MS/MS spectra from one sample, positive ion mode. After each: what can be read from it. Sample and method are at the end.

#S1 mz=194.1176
81.0700 8 C6H9+ (loss of C5H7NO2)
93.0699 6 C7H9+ (loss of C4H7NO2)
95.0492 4 C6H7O+ (loss of C5H9NO)
113.9637 13
131.9744 7
135.0440 54 C8H7O2+ (loss of C3H9N)
136.0476 6
150.0550 45 C8H8NO2+ (loss of C3H8)
178.0499 62
194.1176 100 precursor
What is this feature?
Ion formula C11H16NO2+; adduct and structure open. RT = 4.8 min

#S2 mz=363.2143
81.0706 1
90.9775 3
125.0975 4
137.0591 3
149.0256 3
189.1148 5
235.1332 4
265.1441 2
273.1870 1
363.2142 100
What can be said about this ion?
Ion formula C19H32NaO5+; adduct and structure open. A better scan would help confirm this. RT = 4.8 min

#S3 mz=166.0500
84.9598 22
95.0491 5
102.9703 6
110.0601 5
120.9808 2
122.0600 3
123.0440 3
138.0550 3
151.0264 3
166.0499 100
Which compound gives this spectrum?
Likely calcium adduct ion: CaC2H12N3O3+. RT = 5.0 min

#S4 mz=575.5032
81.0701 83 C6H9+
83.0864 30 C6H11+
85.1012 25 C6H13+
93.0699 25 C7H9+
95.0855 100 C7H11+
97.1022 20 C7H13+
107.0865 22 C8H11+
109.1014 53 C8H13+
155.0124 21
575.5026 88 precursor
Best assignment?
Tentative composition C37H67O4+. This spectrum alone may not be enough to confirm it. RT = 4.7 min

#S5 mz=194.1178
107.0491 4 C7H7O+ (loss of C4H9NO)
113.9637 12
131.9743 6
135.0440 53 C8H7O2+ (loss of C3H9N)
136.0475 5
140.0705 4 C7H10NO2+ (loss of C4H6)
150.0550 39 C8H8NO2+ (loss of C3H8)
166.0500 4
178.0499 57
194.1175 100 precursor
Annotation?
Likely formula C11H15NO2 ([M+H]+, ion C11H16NO2+). RT = 4.7 min

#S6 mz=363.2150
90.9773 1
149.0236 1 C8H5O3+
169.0276 1
293.1352 1 C14H22NaO5+ (loss of C5H10)
347.2246 1
363.2144 100 precursor
What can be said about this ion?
Tentative composition C19H32NaO5+. A better scan would help confirm this. RT = 4.7 min.
Ranked candidates for C19H32O5 [M+Na]+: CCC(C)COCCOCCOCCOCCOc1ccccc1 (0.11); other (0.89)

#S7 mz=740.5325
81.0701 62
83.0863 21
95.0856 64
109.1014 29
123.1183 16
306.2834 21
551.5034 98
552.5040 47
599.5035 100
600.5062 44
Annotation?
Low-mass fragments fit 109.1014 C8H13+, 95.0856 C7H11+, 81.0701 C6H9+. RT = 4.7 min

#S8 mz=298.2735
79.0544 6 C6H7+
81.0700 12 C6H9+
93.0700 6 C7H9+
95.0855 12 C7H11+
109.1012 6 C8H13+ (loss of C10H23NO2)
121.1012 6 C9H13+ (loss of C9H23NO2)
250.2526 9 C17H32N+ (loss of CH4O2)
262.2526 6 C18H32N+ (loss of 2 H2O)
280.2630 100 C18H34NO+ (loss of H2O)
281.2664 29
Identity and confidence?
A weak lead: SPB 18:2;O2, C18H35NO2, [M+H]+. RT = 4.9 min

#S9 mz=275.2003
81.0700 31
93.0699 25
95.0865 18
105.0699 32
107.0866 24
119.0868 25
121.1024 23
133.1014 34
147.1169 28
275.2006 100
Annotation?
Ion formula C18H27O2+; adduct and structure open. A better scan would help confirm this. RT = 4.9 min

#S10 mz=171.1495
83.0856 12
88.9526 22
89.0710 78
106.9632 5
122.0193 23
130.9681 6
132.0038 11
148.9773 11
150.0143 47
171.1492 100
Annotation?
Tentative composition C9H19N2O+. A better scan would help confirm this. RT = 4.7 min

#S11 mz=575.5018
81.0701 72 C6H9+
83.0858 19 C6H11+
85.1013 21 C6H13+
93.0701 11 C7H9+
95.0856 69 C7H11+
97.1014 13 C7H13+
109.1012 35 C8H13+
123.1169 19 C9H15+
447.3484 12 C28H47O4+ (loss of C9H20)
575.5035 100 precursor
Which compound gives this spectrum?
Tentative composition C37H67O4+. This spectrum alone may not be enough to confirm it. RT = 4.9 min

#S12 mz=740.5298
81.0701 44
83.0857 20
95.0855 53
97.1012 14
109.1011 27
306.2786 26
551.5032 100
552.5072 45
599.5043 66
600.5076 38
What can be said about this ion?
Low-mass fragments fit 109.1011 C8H13+, 97.1012 C7H13+, 95.0855 C7H11+, 83.0857 C6H11+, 81.0701 C6H9+. RT = 4.9 min

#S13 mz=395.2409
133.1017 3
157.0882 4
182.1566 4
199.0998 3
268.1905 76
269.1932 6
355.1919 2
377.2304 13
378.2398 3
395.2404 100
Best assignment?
Tentative composition C20H36NaO6+. A better scan would help confirm this. RT = 4.7 min

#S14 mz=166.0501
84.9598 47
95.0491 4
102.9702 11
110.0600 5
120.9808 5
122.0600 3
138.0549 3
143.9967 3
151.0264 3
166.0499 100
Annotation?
Likely calcium adduct ion: CaC2H12N3O3+. RT = 4.8 min

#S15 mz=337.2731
79.0544 14 C6H7+
81.0700 62 C6H9+
83.0856 25 C6H11+
93.0699 20 C7H9+
95.0855 57 C7H11+
97.1012 15 C7H13+
107.0855 15 C8H11+
109.1012 27 C8H13+
121.1011 13 C9H13+
337.2733 100 precursor
Identity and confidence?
A weak lead: MG 18:2, C21H38O4, [M+H-H2O]+. RT = 4.8 min

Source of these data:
Source: Zea mays
Mass spectrometer: Q-Exactive
Preparation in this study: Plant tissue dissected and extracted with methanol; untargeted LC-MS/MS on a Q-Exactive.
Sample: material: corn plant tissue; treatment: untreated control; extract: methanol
Study: Corn-Bacillus Interaction V
